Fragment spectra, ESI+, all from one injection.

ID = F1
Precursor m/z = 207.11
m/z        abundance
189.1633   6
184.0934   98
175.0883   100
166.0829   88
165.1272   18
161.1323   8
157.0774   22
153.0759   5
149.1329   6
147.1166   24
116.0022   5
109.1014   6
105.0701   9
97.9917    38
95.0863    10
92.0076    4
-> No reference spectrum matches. No formula scored well. By mass alone: 109.1014 C8H13+, 95.0863 C7H11+. Retention time: 5.1 min.

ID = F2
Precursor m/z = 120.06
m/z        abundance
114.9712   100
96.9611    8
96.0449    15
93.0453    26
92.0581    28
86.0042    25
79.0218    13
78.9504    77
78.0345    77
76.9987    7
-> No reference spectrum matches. No formula scored well. Retention time: 3.6 min.

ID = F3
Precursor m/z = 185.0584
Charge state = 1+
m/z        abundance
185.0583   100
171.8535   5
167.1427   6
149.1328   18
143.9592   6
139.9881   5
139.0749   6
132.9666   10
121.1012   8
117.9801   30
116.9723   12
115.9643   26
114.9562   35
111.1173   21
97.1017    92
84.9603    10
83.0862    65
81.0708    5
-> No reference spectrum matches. No formula scored well. By mass alone: 81.0708 C6H9+. Retention time: 5.2 min.

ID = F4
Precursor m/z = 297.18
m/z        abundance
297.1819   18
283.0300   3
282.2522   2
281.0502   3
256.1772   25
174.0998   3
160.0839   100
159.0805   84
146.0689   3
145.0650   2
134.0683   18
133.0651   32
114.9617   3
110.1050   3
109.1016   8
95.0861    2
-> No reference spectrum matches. No formula scored well. By mass alone: 109.1016 C8H13+. Retention time: 5.2 min.

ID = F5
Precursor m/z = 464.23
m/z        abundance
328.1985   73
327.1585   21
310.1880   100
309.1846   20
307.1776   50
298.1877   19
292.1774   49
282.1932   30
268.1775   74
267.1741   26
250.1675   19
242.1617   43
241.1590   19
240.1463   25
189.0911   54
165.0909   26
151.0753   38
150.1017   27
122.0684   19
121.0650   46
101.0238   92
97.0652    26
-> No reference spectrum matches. No formula scored well. By mass alone: 121.0650 C8H9O+, 101.0238 C4H5O3+, 97.0652 C6H9O+. Retention time: 4.7 min.

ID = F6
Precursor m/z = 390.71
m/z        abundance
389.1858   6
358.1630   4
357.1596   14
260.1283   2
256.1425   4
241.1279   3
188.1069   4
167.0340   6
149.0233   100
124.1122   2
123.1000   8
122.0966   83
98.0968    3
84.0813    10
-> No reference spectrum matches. No formula scored well. By mass alone: 122.0966 C8H12N+, 84.0813 C5H10N+. Retention time: 4.5 min.

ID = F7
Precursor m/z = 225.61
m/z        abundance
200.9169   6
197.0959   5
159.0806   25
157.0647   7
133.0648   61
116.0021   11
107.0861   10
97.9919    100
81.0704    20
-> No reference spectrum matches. No formula scored well. Retention time: 4.0 min.

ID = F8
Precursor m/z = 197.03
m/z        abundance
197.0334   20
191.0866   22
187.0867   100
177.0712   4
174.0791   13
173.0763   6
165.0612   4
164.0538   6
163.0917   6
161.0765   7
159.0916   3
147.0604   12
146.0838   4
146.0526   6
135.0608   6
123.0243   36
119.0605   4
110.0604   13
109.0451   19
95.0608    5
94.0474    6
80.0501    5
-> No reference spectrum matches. No formula scored well. Retention time: 3.6 min.

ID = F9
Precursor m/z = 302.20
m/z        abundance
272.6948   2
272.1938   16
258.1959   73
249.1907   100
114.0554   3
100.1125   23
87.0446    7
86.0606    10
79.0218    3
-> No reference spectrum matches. No formula scored well. By mass alone: 100.1125 C6H14N+, 87.0446 C4H7O2+, 86.0606 C4H8NO+. Retention time: 4.2 min.

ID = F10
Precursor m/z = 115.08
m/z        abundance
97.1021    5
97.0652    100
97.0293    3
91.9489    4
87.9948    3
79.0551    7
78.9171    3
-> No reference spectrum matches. No formula scored well. Retention time: 4.2 min.

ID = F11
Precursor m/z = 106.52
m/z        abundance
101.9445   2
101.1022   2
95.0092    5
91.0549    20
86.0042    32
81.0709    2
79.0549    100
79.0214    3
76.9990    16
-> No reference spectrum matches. No formula scored well. Retention time: 4.1 min.

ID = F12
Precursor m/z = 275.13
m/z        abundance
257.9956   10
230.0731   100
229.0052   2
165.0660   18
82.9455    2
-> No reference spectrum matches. No formula scored well. Retention time: 3.9 min.

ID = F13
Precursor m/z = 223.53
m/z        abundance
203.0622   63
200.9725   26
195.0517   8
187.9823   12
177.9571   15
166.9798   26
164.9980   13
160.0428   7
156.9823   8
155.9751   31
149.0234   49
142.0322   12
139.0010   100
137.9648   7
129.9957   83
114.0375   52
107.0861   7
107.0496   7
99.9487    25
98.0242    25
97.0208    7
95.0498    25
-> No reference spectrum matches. No formula scored well. Retention time: 4.7 min.

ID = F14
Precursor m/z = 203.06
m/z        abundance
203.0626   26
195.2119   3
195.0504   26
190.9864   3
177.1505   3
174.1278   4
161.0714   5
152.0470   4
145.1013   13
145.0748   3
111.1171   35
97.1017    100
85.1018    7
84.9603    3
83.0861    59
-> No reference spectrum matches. No formula scored well. By mass alone: 83.0861 C6H11+. Retention time: 5.2 min.

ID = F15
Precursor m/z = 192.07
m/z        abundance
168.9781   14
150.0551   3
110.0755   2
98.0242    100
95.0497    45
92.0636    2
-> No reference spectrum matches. No formula scored well. Retention time: 4.7 min.

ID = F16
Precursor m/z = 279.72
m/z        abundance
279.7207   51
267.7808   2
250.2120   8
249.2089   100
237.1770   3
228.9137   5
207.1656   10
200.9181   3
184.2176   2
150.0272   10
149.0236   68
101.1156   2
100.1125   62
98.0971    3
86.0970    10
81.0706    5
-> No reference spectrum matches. No formula scored well. Retention time: 4.0 min.

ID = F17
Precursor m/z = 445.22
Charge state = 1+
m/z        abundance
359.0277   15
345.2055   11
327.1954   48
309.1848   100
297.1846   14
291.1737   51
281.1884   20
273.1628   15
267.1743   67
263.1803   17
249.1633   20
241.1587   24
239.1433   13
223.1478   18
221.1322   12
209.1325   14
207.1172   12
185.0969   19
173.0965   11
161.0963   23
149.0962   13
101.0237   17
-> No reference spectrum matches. No formula scored well. By mass alone: 101.0237 C4H5O3+. Retention time: 4.7 min.

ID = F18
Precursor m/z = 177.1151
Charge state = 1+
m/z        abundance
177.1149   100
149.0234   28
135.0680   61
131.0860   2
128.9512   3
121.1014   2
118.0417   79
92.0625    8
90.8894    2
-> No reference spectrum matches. No formula scored well. Retention time: 4.2 min.

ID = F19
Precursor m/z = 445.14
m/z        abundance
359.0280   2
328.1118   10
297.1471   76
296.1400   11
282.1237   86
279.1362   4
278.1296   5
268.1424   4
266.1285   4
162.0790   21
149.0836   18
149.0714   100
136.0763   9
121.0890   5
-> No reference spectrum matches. No formula scored well. By mass alone: 136.0763 C8H10NO+. Retention time: 4.0 min.

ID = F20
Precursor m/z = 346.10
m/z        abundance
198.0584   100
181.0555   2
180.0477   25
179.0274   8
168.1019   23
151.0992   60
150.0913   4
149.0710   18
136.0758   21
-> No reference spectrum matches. No formula scored well. Retention time: 3.6 min.

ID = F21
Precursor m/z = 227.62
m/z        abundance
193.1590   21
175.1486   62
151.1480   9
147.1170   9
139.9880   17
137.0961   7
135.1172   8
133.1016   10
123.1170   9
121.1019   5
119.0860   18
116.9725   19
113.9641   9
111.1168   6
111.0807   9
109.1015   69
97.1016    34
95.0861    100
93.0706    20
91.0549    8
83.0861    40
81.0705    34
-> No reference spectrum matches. No formula scored well. Retention time: 5.1 min.

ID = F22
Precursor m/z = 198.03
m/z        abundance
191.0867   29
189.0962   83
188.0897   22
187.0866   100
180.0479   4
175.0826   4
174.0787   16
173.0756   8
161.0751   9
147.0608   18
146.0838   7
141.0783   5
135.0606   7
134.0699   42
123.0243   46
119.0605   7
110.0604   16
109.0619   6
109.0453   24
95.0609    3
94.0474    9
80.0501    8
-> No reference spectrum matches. No formula scored well. By mass alone: 119.0605 C7H7N2+, 110.0604 C6H8NO+. Retention time: 3.6 min.

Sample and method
MS platform: Q Exactive
Study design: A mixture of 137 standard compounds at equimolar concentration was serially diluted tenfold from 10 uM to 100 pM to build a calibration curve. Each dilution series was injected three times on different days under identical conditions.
Material: mixture of 137 standard compounds
Method: Q Exactive
Dose: 1 uM
Run type: standard
Title: 137 Standarts QE No Background
Accession: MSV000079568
